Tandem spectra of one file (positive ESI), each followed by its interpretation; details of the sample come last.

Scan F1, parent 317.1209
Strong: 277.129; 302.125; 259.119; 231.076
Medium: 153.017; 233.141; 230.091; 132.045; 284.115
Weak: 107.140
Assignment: Probably not a sample metabolite as such: calcium adduct ion, CaC12H25N2O3S+. Confidence 0.53. Retention time: 6.5 min.

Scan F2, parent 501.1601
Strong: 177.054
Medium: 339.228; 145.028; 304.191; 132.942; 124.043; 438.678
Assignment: Tentative composition C22H29O13+. Confidence 0.74. Retention time: 6.7 min.
Possible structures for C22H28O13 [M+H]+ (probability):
- 4-Methylumbelliferyl beta-cellobioside, Cc1cc(=O)oc2cc(OC3OC(CO)C(OC4OC(CO)C(O)C(O)C4O)C(O)C3O)ccc12: 0.12
- Cc1cc(=O)oc2cc(OC3OC(CO)C(O)C(O)C3OC3OC(CO)C(O)C(O)C3O)ccc12: 0.03
- something else: 0.85
Peak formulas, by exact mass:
- m/z 145.028 C9H5O2+
- m/z 177.054 C10H9O3+

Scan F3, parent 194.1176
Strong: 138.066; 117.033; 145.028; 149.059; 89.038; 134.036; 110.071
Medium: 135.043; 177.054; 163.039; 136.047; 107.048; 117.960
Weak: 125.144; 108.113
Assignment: Composition C11H16NO2+; not identified further. Confidence 0.99. Retention time: 7.1 min.
Peak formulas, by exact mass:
- m/z 89.038 C7H5+
- m/z 107.048 C7H7O+ loss of C4H9NO
- m/z 117.033 C8H5O+ loss of C3H11NO
- m/z 134.036 C8H6O2+•
- m/z 135.043 C8H7O2+ loss of C3H9N
- m/z 149.059 C9H9O2+ loss of C2H7N

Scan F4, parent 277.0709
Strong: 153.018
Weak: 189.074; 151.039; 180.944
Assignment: C14H13O6+; most likely C14H12O6 as [M+H]+. No structure assigned. Confidence 0.73. Retention time: 7.2 min.
Possible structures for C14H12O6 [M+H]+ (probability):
- Cc1cc(O)cc(O)c1C(=O)c1c(O)cc(O)cc1O: 0.14
- something else: 0.86
Peak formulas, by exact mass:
- m/z 153.018 C7H5O4+

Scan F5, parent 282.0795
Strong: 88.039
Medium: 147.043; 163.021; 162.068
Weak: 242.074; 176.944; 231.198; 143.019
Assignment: Tentative composition C13H16NO4S+. Confidence 0.60. Retention time: 7.3 min.
Peak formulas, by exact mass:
- m/z 88.039 C3H6NO2+
- m/z 147.043 C9H7O2+
- m/z 163.021 C9H7OS+

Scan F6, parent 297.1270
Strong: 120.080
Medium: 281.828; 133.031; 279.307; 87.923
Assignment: C14H21N2O3S+; most likely C14H20N2O3S as [M+H]+. No structure assigned. Confidence 0.83. Retention time: 7.4 min.
Possible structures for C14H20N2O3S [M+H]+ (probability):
- H-Phe-Met-OH, CSCCC(NC(=O)C(N)Cc1ccccc1)C(=O)O: 0.30
- something else: 0.70
Peak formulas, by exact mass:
- m/z 120.080 C8H10N+
- m/z 133.031 C5H9O2S+

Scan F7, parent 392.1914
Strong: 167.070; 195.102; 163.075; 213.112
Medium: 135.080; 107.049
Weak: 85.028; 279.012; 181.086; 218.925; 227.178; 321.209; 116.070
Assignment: [M+NH4]+ of C17H26O9; a weak lead is Dihydrosyringin, COc1cc(CCCO)cc(OC)c1OC1OC(CO)C(O)C(O)C1O or something close to it. Class: Organooxygen compounds. Confidence 0.59. Retention time: 7.6 min.
Possible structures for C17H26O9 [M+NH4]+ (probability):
- Dihydrosyringin, COc1cc(CCCO)cc(OC)c1OC1OC(CO)C(O)C(O)C1O: 0.59
- something else: 0.41
Peak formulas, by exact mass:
- m/z 85.028 C4H5O2+
- m/z 107.049 C7H7O+
- m/z 135.080 C9H11O+
- m/z 163.075 C10H11O2+
- m/z 167.070 C9H11O3+
- m/z 195.102 C11H15O3+
- m/z 213.112 C11H17O4+

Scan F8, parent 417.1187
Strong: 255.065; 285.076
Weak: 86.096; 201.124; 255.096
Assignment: Composition C21H21O9+; not identified further. Retention time: 7.6 min.

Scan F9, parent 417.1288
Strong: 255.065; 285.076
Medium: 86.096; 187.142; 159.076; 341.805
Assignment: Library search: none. Formula: undetermined. Low-mass fragments fit 159.076 C6H11N2O3+, 86.096 C5H12N+. Retention time: 7.7 min.

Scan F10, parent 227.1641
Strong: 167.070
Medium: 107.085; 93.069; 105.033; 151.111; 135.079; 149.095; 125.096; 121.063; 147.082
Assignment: Tentative composition C13H23O3+. Much of the strong signal is not assigned to this ion. Retention time: 7.9 min.

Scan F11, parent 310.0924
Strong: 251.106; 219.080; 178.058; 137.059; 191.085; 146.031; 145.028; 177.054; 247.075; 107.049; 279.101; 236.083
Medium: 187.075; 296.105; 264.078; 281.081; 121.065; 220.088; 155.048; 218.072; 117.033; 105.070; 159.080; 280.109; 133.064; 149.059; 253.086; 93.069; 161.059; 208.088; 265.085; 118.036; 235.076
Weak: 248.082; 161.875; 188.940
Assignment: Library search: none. Formula: undetermined. Low-mass fragments fit 137.059 C8H9O2+, 121.065 C8H9O+, 107.049 C7H7O+, 105.070 C8H9+, 93.069 C7H9+. Retention time: 8.2 min.

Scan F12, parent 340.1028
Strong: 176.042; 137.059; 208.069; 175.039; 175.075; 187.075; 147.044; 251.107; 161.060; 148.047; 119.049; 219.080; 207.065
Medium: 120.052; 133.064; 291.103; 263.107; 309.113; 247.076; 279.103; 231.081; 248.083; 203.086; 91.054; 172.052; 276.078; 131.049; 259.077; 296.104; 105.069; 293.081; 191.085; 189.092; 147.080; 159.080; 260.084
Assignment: Composition C15H18NO8+; not identified further. Confidence 0.94. Retention time: 8.4 min.
Peak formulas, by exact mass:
- m/z 91.054 C7H7+
- m/z 105.069 C8H9+
- m/z 119.049 C8H7O+
- m/z 131.049 C9H7O+
- m/z 133.064 C9H9O+
- m/z 137.059 C8H9O2+
- m/z 147.044 C9H7O2+
- m/z 147.080 C10H11O+
- m/z 159.080 C11H11O+
- m/z 161.060 C10H9O2+
- m/z 175.039 C10H7O3+
- m/z 175.075 C11H11O2+
- m/z 187.075 C12H11O2+
- m/z 207.065 C11H11O4+

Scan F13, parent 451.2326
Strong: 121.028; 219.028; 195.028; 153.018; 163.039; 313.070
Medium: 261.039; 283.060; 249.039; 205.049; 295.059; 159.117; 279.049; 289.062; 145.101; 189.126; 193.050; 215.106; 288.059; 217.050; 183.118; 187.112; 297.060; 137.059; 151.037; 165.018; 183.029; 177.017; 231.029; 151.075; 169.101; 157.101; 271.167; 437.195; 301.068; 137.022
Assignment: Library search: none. Formula: undetermined. Low-mass fragments fit 169.101 C13H13+, 159.117 C12H15+, 157.101 C12H13+, 151.075 C9H11O2+, 145.101 C11H13+, 137.059 C8H9O2+. Retention time: 8.4 min.

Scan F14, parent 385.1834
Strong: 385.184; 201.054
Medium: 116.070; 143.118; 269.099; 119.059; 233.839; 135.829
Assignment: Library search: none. Tentative formulas, best first: C15H25N6O6+ 0.15. Low-mass fragments fit 143.118 C7H15N2O+, 116.070 C5H10NO2+. Retention time: 8.4 min.

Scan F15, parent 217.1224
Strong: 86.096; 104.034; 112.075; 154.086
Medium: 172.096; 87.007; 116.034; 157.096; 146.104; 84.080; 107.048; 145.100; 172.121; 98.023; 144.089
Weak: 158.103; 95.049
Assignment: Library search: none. Formula: undetermined. Low-mass fragments fit 107.048 C7H7O+, 86.096 C5H12N+, 84.080 C5H10N+. Possible markers: 86.096 (leucine or isoleucine immonium). Retention time: 8.4 min.

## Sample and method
Source: Sorghum bicolor
Instrument: Orbitrap Fusion
Method: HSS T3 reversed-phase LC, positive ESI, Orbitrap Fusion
Strain: accession PI29
Material: root
Title: Sorghum Root Metabolomics
MassIVE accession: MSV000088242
